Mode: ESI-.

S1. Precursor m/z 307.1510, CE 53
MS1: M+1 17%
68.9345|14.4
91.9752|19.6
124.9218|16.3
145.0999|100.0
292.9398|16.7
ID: Precursor loses C6H10O5 to 145.0999. Best ion formula, uncertain: C12H23N2O7-. This scan alone may not settle the call. Some main peaks are unassigned, so the spectrum may be mixed. Retention 17.3 min.

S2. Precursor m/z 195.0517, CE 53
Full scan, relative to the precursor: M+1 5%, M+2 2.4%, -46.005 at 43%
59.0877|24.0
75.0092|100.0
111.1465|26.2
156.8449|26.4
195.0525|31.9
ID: Best ion formula, uncertain: C7H7N4O3-. Retention 17.3 min.

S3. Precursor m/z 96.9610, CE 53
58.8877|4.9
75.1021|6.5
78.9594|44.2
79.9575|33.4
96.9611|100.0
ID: Likely inorganic or metal-containing ion. Retention 17.3 min.

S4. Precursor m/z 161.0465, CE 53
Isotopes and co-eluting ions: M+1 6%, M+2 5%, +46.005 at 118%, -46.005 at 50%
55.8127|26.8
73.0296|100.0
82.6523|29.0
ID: Best ion formula, uncertain: C7H5N4O-. Another ion of the same compound would help confirm this. Retention 17.4 min.

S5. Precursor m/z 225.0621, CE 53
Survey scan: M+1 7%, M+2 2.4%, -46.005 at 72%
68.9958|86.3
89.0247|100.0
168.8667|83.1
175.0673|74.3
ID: Best ion formula, uncertain: C8H9N4O4-. Another ion of the same compound would help confirm this. Some main peaks are unassigned, so the spectrum may be mixed. Retention 17.4 min.

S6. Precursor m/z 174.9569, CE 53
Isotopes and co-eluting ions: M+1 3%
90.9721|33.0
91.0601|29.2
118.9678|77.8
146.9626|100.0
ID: Reads as calcium adduct ion (CaC3H3O6-). Retention 17.4 min.

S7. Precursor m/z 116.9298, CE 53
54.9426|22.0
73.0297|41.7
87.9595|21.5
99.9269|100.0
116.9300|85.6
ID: Likely inorganic or metal-containing ion. The spectrum may be mixed. Retention 17.4 min.

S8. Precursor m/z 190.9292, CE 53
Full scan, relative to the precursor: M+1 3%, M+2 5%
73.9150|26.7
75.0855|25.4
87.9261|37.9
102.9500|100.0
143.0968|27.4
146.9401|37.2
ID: Likely inorganic or metal-containing ion. This scan alone may not settle the call. Retention 17.5 min.

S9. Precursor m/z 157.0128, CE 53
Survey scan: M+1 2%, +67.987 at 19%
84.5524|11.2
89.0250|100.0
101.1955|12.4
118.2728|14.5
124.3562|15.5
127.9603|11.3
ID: Best ion formula, uncertain: C5H2N4NaO-. Another ion of the same compound would help confirm this. Some main peaks are unassigned, so the spectrum may be mixed. Retention 17.5 min.

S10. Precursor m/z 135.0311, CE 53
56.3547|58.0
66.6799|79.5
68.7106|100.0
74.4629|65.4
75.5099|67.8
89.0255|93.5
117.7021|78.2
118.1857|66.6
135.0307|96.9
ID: Best ion formula, uncertain: C5H3N4O-. This scan alone may not settle the call. The spectrum may be mixed. Retention 17.5 min.

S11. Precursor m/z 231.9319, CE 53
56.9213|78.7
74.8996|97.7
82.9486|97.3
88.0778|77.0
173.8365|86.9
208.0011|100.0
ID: Likely inorganic or metal-containing ion. Retention 17.5 min.

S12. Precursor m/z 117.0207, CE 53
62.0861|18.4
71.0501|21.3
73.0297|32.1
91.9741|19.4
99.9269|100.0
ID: Unknown. The spectrum may be mixed. Retention 17.6 min.

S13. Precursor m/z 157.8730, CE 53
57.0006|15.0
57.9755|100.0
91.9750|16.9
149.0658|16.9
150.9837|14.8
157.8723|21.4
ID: Likely inorganic or metal-containing ion. Retention 17.6 min.

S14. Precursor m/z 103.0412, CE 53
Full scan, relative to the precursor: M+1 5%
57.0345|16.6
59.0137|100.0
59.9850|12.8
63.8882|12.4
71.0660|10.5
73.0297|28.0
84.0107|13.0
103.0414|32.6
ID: No confident match or formula. Retention 17.6 min.

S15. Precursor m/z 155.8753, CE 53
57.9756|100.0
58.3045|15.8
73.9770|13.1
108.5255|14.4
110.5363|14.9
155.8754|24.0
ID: Likely inorganic or metal-containing ion. This scan alone may not settle the call. Retention 17.6 min.

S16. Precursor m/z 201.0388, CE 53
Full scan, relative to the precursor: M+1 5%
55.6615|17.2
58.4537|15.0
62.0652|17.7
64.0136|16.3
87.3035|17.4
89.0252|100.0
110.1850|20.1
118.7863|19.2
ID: Best ion formula, uncertain: C7H6N4NaO2-. Another ion of the same compound would help confirm this. Some main peaks are unassigned, so the spectrum may be mixed. Retention 17.6 min.

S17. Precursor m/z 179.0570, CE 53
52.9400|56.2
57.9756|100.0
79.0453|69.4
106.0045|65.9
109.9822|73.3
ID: Best ion formula, uncertain: C7H7N4O2-. Some main peaks are unassigned, so the spectrum may be mixed. The spectrum may be mixed. Retention 17.6 min.

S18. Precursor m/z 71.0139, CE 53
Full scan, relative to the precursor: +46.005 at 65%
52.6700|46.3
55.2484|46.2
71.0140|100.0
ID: Best ion formula, uncertain: C3H3O2-. Possibly formed in the source. Retention 17.7 min.

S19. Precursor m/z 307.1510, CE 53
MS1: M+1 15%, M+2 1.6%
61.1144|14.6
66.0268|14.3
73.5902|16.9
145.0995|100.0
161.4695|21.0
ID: Precursor loses C6H10O5 to 145.0995. C12H23N2O7-; most likely C12H24N2O7 as [M-H]-. No structure assigned. This scan alone may not settle the call. Retention 17.7 min.
Possible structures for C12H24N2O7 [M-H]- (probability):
fructosyl-lysine, NC(CCCCNCC(=O)C(O)C(O)C(O)CO)C(=O)O (0.44)
NCCCCC(NC1OC(CO)C(O)C(O)C1O)C(=O)O (0.07)
NCCCCC(NCC1(O)OCC(O)C(O)C1O)C(=O)O (0.07)
e-Fructoselysine, NC(CCCCNCC1(O)OC(CO)C(O)C1O)C(=O)O (0.04)
something else (0.38)

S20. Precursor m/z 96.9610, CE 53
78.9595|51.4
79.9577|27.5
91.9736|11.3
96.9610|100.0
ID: Likely inorganic or metal-containing ion. This scan alone may not settle the call. Retention 17.7 min.

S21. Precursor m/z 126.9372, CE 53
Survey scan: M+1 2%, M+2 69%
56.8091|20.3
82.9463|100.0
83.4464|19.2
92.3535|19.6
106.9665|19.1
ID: Likely inorganic or metal-containing ion. This scan alone may not settle the call. Retention 17.8 min.

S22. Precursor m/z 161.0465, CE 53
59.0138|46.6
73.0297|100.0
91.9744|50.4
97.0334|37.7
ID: Assigned ions: 73.0297 C3H5O2-, 59.0138 C2H3O2-. Best ion formula, uncertain: C6H9O5-. The spectrum may be mixed. Retention 17.8 min.

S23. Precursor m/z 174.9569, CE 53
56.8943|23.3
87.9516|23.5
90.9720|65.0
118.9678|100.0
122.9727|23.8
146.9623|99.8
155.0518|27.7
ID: Reads as calcium adduct ion (CaC3H3O6-). Retention 17.8 min.

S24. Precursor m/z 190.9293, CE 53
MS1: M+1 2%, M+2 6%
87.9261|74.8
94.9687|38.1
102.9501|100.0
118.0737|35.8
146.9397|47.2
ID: Likely inorganic or metal-containing ion. Retention 17.9 min.

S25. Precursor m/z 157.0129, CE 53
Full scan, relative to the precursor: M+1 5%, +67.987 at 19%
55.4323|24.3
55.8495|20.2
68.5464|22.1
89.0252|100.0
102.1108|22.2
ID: Best ion formula, uncertain: C5H2N4NaO-. Another ion of the same compound would help confirm this. Some main peaks are unassigned, so the spectrum may be mixed. Retention 17.9 min.

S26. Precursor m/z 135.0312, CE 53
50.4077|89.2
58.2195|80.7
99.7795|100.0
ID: Best ion formula, uncertain: C5H3N4O-. This scan alone may not settle the call. The spectrum may be mixed. Retention 17.9 min.

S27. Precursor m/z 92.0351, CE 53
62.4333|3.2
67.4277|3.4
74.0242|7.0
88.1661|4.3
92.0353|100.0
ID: Precursor loses H2O to 74.0242. The ion is C2H6NO3-. This scan alone may not settle the call. Retention 18.0 min.

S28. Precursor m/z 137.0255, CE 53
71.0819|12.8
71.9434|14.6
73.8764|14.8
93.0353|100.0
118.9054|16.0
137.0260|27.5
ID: Precursor loses CO2 to 93.0353. The spectrum may be mixed. Retention 18.0 min.

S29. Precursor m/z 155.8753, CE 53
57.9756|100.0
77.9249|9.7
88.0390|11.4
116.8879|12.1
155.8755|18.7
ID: Likely inorganic or metal-containing ion. Retention 18.0 min.

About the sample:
Organism or sample type: Rattus norvegicus
MS platform: Thermo Q Exactive Orbitrap
Treatment: vehicle (saline)
Time: 3 weeks treatment
Health: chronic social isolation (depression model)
Material: serum
Sample: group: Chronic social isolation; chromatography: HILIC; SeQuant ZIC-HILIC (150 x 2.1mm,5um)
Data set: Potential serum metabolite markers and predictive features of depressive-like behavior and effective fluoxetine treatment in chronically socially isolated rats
